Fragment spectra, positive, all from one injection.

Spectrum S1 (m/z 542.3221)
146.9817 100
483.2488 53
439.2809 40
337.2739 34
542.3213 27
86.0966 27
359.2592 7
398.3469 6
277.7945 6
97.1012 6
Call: Likely formula C26H50NO7P ([M+Na]+, ion C26H50NNaO7P+). Class: Glycerophospholipids. Confidence 0.93. Retention time: 279 s.
Assigned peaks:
86.0966 C5H12N+
97.1012 C7H13+
146.9817 C2H5NaO4P+
337.2739 C21H37O3+
359.2592 C23H35O3+
483.2488 C23H41NaO7P+
542.3213 C26H50NNaO7P+ (precursor)

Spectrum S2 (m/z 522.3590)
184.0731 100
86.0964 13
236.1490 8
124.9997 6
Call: Best ion formula, uncertain: C26H53NO7P+. A better scan would help confirm this. Confidence 0.87. Retention time: 295 s.
Assigned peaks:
86.0964 C5H12N+
124.9997 C2H6O4P+
184.0731 C5H15NO4P+

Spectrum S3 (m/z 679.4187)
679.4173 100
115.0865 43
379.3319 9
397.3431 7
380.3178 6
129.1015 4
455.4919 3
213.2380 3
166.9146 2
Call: Best ion formula, uncertain: C39H60NaO8+. This ion alone may not settle the call. Retention time: 423 s.

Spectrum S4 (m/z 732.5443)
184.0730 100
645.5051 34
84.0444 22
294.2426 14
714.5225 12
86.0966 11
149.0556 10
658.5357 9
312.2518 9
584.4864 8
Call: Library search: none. No confident formula. Low-mass fragments fit 86.0966 C5H12N+, 84.0444 C4H6NO+. Retention time: 478 s.

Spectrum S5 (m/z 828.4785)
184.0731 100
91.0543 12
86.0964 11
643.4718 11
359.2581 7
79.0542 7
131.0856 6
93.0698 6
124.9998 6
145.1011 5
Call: A weak lead: PS 40:10, C46H70NO10P, [M+H]+. Confidence 0.51. Retention time: 511 s.
Assigned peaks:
79.0542 C6H7+
86.0964 C5H12N+
91.0543 C7H7+
93.0698 C7H9+
124.9998 C2H6O4P+
131.0856 C10H11+
145.1011 C11H13+
184.0731 C5H15NO4P+
359.2581 C23H35O3+

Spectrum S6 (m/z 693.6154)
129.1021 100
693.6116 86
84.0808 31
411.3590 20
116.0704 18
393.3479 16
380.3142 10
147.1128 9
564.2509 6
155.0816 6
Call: Likely formula C42H80N2O5 ([M+H]+, ion C42H81N2O5+). Class: Carboxylic acids and derivatives. Confidence 0.93. Retention time: 529 s.
Assigned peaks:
84.0808 C5H10N+
116.0704 C5H10NO2+
129.1021 C6H13N2O+
147.1128 C6H15N2O2+
155.0816 C7H11N2O2+
380.3142 C23H42NO3+
393.3479 C24H45N2O2+
411.3590 C24H47N2O3+
693.6116 C42H81N2O5+ (precursor)
Candidates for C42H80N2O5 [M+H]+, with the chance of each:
CCCCCCCCC=CCCCCCCCC(=O)OC(CCCCCCCCCC)CCCCCCCC(=O)NC(CCCN)C(=O)O 0.16
CCCCCCCCC=CCCCCCCCC(=O)OC(CCCCCCCCCCCCCCCC)CC(=O)NC(CCCN)C(=O)O (in silico) 0.06
CCCCCCCCCCCCCCCC(CC(=O)NC(CCCN)C(=O)O)OC(=O)CCCCCCCCCC1CC1CCCCCC 0.05
none of these 0.73

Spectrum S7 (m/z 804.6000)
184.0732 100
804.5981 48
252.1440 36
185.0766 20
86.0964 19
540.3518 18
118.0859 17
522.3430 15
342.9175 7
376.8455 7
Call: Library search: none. No confident formula. Low-mass fragments fit 118.0859 C5H12NO2+, 86.0964 C5H12N+. Retention time: 538 s.

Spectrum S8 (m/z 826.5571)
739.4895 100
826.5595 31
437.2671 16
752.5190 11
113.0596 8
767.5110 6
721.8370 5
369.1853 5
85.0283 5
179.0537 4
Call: Best ion formula, uncertain: C50H77NNaO7+. Retention time: 565 s.
Assigned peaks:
85.0283 C4H5O2+
113.0596 C6H9O2+
369.1853 C26H25O2+
752.5190 C47H71NNaO5+
826.5595 C50H77NNaO7+ (precursor)

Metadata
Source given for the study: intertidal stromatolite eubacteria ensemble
MS platform: Q Exactive
Preparation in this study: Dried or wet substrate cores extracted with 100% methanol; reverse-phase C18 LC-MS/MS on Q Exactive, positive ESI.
Time: day 1
Extract: methanol (100%)
Material: stromatolite substrate core
Setting: Middle of pool
Core depth: middle
Method: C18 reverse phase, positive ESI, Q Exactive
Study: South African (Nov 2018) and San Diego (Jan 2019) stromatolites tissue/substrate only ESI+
